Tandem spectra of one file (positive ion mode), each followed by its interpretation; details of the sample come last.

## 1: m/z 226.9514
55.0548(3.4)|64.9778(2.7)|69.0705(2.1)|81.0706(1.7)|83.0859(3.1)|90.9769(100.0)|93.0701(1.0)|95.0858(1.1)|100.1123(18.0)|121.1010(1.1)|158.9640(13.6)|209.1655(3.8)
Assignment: Likely salt cluster ion: C3H3O6Na4+. Retention 679 s.

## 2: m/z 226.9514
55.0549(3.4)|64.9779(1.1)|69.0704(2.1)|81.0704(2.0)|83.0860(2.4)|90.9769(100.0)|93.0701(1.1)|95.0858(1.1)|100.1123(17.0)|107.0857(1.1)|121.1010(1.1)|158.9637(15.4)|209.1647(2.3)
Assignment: Likely salt cluster ion: C3H3O6Na4+. Retention 648 s.

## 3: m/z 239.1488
57.0706(14.3) "C4H9+ loss of C6H14O6"|67.0547(7.5) "C5H7+ loss of C5H16O6"|69.0704(15.4) "C5H9+ loss of C5H14O6"|81.0701(16.1) "C6H9+ loss of C4H14O6"|89.0600(100.0) "C4H9O2+ loss of C6H14O4"|90.9769(49.7)|91.0545(18.1) "C7H7+ loss of C3H16O6"|95.0858(21.9) "C7H11+ loss of C3H12O6"|99.0443(14.0) "C5H7O2+ loss of C5H16O4"|109.1012(6.4) "C8H13+ loss of C2H10O6"|133.0860(41.4) "C6H13O3+ loss of C4H10O3"|174.9003(18.0)|192.9109(22.8)|239.1461(6.1) "C10H23O6+ (precursor)"
Assignment: C10H23O6+; most likely C10H22O6 as [M+H]+. No structure assigned. Retention 646 s.
Ranked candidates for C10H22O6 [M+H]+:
- pentaethylene glycol, OCCOCCOCCOCCOCCO: 0.24
- something else: 0.76

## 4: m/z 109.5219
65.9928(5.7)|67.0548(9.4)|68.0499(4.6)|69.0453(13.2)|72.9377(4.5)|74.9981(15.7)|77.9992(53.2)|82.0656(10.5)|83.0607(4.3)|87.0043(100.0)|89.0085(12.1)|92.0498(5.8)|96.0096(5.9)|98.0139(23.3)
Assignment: Unknown. Retention 645 s.

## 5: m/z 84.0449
55.0549(2.7)|56.0502(40.8) "C3H6N+ loss of CO"|57.0535(0.6)|67.0549(2.6)|84.0448(100.0) "C4H6NO+ (precursor)"
Assignment: C4H6NO+; most likely C4H5NO as [M+H]+. No structure assigned. Retention 679 s.

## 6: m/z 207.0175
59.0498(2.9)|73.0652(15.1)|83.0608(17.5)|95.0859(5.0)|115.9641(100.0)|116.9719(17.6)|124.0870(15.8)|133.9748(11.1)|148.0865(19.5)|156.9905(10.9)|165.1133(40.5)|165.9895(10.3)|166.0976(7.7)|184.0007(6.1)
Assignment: Low-mass fragments fit 83.0608 C4H7N2+. Retention 661 s.

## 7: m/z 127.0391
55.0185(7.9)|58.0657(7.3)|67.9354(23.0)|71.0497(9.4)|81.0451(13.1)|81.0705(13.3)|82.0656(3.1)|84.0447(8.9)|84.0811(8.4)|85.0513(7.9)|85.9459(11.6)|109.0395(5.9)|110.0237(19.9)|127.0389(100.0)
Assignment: Low-mass fragments fit 81.0451 C4H5N2+. Retention 645 s.

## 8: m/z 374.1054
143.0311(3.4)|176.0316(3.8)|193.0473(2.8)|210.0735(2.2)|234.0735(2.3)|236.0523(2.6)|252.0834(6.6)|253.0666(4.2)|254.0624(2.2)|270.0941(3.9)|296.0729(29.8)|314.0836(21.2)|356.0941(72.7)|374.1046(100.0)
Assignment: C13H21NNaO10+; most likely C13H21NO10 as [M+Na]+. No structure assigned. Retention 670 s.

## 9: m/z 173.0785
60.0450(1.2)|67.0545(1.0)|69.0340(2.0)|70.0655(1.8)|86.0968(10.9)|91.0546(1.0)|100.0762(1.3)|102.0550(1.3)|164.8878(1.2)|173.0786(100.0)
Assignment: Low-mass fragments fit 102.0550 C4H8NO2+, 70.0655 C4H8N+. Retention 661 s.

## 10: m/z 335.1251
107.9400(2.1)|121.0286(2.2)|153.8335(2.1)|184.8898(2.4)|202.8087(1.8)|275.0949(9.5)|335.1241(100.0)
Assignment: The ion is C19H20NaO4+. Another ion of the same compound would help confirm this. Retention 666 s.

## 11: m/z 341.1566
57.0705(3.5) "C4H9+"|64.9778(1.7)|69.0704(2.1) "C5H9+"|71.0860(3.7) "C5H11+"|81.0705(2.0) "C6H9+"|85.1017(2.9) "C6H13+"|95.0859(2.2) "C7H11+"|109.1013(1.6) "C8H13+"|213.0728(11.8) "C8H14NaO5+ loss of C7H12O2"|237.0882(1.6)|237.1087(15.3)|273.1427(2.3)|299.1082(6.4)|341.1563(100.0) "C15H26NaO7+ (precursor)"
Assignment: C15H26NaO7+; most likely C15H26O7 as [M+Na]+. No structure assigned. Retention 674 s.
Ranked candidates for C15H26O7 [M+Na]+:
- CC(O)CC(=O)OC(C)CC(=O)OC(C)CC(=O)OC(C)C (in silico): 0.08
- tripropyl 2-hydroxypropane-1,2,3-tricarboxylate, CCCOC(=O)CC(O)(CC(=O)OCCC)C(=O)OCCC: 0.03
- something else: 0.89

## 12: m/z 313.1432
57.0705(3.5)|62.9824(1.6)|64.9781(3.2)|65.0393(1.2)|71.0859(1.3)|81.0704(1.7)|91.0546(100.0) "C7H7+"|95.0859(1.4)|104.9926(1.4)|149.0232(31.2) "C8H5O3+ loss of C11H16O"|271.1654(1.0)
Assignment: [M+H]+ of C19H20O4; a weak lead is Benzyl butyl phthalate, CCCCOC(=O)c1ccccc1C(=O)OCc1ccccc1 or something close to it. Likely class: Benzene and substituted derivatives. Retention 665 s.
Ranked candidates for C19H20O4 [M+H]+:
- Benzyl butyl phthalate, CCCCOC(=O)c1ccccc1C(=O)OCc1ccccc1: 0.64
- something else: 0.36

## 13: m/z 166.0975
83.0607(2.4)|83.9303(3.3)|84.0447(1.4)|103.0544(2.9)|107.0605(1.7)|109.0762(1.7)|115.9641(2.0)|116.9718(1.6)|120.0807(42.5)|124.0868(100.0) "C6H10N3+ loss of C2H2O"|125.0707(6.3) "C6H9N2O+ loss of C2H3N"|142.9667(8.5)|148.0758(1.7)|166.0974(21.9) "C8H12N3O+ (precursor)"
Assignment: C8H12N3O+; most likely C8H11N3O as [M+H]+. No structure assigned. Retention 655 s.

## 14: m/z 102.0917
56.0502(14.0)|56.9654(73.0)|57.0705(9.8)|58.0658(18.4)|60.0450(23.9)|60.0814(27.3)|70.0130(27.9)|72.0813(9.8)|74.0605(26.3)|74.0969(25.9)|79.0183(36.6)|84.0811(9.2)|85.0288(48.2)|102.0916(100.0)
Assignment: Losses from the precursor: CO to 74.0969, C2H4 to 74.0605, C2H2O to 60.0814, C3H6 to 60.0450. Low-mass fragments fit 84.0811 C5H10N+, 74.0969 C4H12N+, 74.0605 C3H8NO+. Retention 668 s.

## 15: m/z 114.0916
68.0500(5.8) "C4H6N+ loss of C2H6O"|69.0704(7.6) "C5H9+ loss of CH3NO"|72.0449(4.4) "C3H6NO+ loss of C3H6"|72.0814(2.2) "C4H10N+ loss of C2H2O"|72.9376(3.5)|79.0546(10.1) "C6H7+ loss of H2O + NH3"|86.0716(22.4)|90.9479(1.5)|91.0009(9.3)|96.0811(7.5) "C6H10N+ loss of H2O"|97.0650(3.0) "C6H9O+ loss of NH3"|100.0060(2.2)|104.0819(3.2)|114.0914(100.0) "C6H12NO+ (precursor)"
Assignment: Tentatively Caprolactam, OC1=NCCCCC1 (C6H11NO, [M+H]+). Retention 676 s.
Ranked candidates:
- Caprolactam, OC1=NCCCCC1 as [M+H]+: 0.65
- Aminocaproic acid, NCCCCCC(=O)O as [M+H-H2O]+: 0.04
- something else: 0.31

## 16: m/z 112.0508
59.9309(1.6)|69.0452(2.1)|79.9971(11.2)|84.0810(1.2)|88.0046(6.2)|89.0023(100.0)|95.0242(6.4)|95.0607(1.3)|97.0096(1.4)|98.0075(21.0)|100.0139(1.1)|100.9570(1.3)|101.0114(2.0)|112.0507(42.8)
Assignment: Ion formula probably C4H6N3O+. Much of the strong signal is not assigned to this ion. Retention 672 s.

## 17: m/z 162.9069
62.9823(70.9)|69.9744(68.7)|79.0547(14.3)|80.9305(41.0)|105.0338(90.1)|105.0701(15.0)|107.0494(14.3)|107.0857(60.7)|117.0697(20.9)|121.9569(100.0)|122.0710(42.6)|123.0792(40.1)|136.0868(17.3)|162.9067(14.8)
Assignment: Unassigned. Retention 644 s.

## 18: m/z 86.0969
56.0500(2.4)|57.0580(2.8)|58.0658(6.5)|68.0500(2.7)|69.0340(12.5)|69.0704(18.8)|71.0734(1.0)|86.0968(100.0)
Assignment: Losses from the precursor: NH3 to 69.0704, C2H4 to 58.0658. Retention 675 s.

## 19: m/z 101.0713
55.0549(10.6)|56.0502(3.0)|59.0610(100.0) "C2H7N2+ loss of C2H2O"|60.0450(12.1) "C2H6NO+ loss of C2H3N"|71.0760(1.2)|101.0713(11.0) "C4H9N2O+ (precursor)"
Assignment: C4H9N2O+; most likely C4H8N2O as [M+H]+. No structure assigned. Retention 660 s.

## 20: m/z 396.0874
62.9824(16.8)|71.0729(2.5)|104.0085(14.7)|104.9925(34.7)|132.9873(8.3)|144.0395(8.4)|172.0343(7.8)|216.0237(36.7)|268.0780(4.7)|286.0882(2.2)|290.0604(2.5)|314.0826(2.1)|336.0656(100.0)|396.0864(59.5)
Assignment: Losses from the precursor: C2H4O2 to 336.0656, C6H12O6 to 216.0237. Retention 669 s.

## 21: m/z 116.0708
57.9355(1.2)|58.0658(1.4)|70.0657(100.0) "C4H8N+ loss of CH2O2"|71.0496(1.3)|74.0242(2.3)|74.0606(1.4)|74.0969(20.3)|74.9380(12.8)|75.0017(1.0)|88.0760(2.5)|92.9484(4.9)|98.0603(2.2)|98.0716(2.2)|116.0707(24.7) "C5H10NO2+ (precursor)"
Assignment: [M+H]+ of C5H9NO2; probably Proline, O=C(O)C1CCCN1 or a near isomer. Likely class: Carboxylic acids and derivatives. Retention 660 s.
Ranked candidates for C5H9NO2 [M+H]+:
- Proline, O=C(O)C1CCCN1: 0.40
- 2-(prop-1-enylamino)acetic acid, CC=CNCC(=O)O: 0.03
- something else: 0.57

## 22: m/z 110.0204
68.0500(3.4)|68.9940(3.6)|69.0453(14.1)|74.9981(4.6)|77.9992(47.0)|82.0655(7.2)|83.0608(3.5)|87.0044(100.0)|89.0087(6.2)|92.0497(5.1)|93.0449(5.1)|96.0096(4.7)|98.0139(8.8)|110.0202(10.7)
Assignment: No annotation. Retention 662 s.

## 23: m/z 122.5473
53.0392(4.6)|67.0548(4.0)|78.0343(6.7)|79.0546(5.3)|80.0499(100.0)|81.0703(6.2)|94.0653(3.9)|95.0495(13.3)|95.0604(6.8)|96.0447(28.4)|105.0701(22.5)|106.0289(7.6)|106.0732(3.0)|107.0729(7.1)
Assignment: Unassigned. Retention 677 s.

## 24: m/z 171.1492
55.0549(18.6) "C4H7+ loss of C5H12N2O"|69.0703(3.5) "C5H9+ loss of C4H10N2O"|72.0449(86.6) "C3H6NO+ loss of C6H13N"|83.0859(25.6) "C6H11+ loss of C3H8N2O"|84.0446(8.4) "C4H6NO+ loss of C5H13N"|86.0965(1.5)|88.9528(4.5)|89.0712(82.5) "C3H9N2O+ loss of C6H10"|94.0609(2.0)|97.0648(1.5)|111.0806(1.7)|125.0959(1.7)|130.0496(6.1)|171.1488(100.0) "C9H19N2O+ (precursor)"
Assignment: Tentatively 3-Cyclohexyl-1,1-dimethylurea, CN(C)C(=O)NC1CCCCC1 (C9H18N2O, [M+H]+). Retention 653 s.
Ranked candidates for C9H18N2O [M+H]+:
- 3-Cyclohexyl-1,1-dimethylurea, CN(C)C(=O)NC1CCCCC1: 0.55
- something else: 0.45

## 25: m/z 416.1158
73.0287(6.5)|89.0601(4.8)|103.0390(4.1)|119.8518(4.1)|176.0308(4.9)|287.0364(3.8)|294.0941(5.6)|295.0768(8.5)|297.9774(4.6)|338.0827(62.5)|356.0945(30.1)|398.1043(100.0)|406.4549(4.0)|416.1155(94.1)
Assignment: C15H23NNaO11+; most likely C15H23NO11 as [M+Na]+. No structure assigned. Retention 657 s.

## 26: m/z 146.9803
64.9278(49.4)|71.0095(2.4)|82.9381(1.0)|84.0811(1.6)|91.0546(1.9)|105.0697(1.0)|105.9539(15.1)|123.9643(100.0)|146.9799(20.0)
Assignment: Reads as inorganic or metal-containing ion. Retention 657 s.

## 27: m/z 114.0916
55.0549(2.0) "C4H7+ loss of C2H5NO"|68.0500(5.3) "C4H6N+ loss of C2H6O"|69.0704(8.1) "C5H9+ loss of CH3NO"|72.0449(5.3) "C3H6NO+ loss of C3H6"|72.0812(1.7) "C4H10N+ loss of C2H2O"|72.9376(3.2)|79.0546(10.7) "C6H7+ loss of H2O + NH3"|86.0716(23.2)|91.0009(8.0)|96.0810(8.2) "C6H10N+ loss of H2O"|97.0651(2.2) "C6H9O+ loss of NH3"|100.0061(1.7)|104.0820(3.0)|114.0914(100.0) "C6H12NO+ (precursor)"
Assignment: Tentatively Caprolactam, OC1=NCCCCC1 (C6H11NO, [M+H]+). Retention 651 s.
Ranked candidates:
- Caprolactam, OC1=NCCCCC1 as [M+H]+: 0.65
- Aminocaproic acid, NCCCCCC(=O)O as [M+H-H2O]+: 0.04
- something else: 0.31

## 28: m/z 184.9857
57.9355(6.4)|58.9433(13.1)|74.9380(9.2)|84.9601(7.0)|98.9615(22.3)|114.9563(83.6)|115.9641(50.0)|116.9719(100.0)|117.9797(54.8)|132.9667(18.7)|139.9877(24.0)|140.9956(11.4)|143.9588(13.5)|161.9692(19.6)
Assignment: Reads as inorganic or metal-containing ion. Retention 652 s.

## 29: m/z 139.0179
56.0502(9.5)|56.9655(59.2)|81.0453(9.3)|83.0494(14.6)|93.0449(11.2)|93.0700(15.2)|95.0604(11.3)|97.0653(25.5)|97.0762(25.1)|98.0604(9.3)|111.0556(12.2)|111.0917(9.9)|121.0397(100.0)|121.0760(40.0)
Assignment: No annotation. Retention 654 s.

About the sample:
Acquired on: Q Exactive Plus
Run type: blank
Method: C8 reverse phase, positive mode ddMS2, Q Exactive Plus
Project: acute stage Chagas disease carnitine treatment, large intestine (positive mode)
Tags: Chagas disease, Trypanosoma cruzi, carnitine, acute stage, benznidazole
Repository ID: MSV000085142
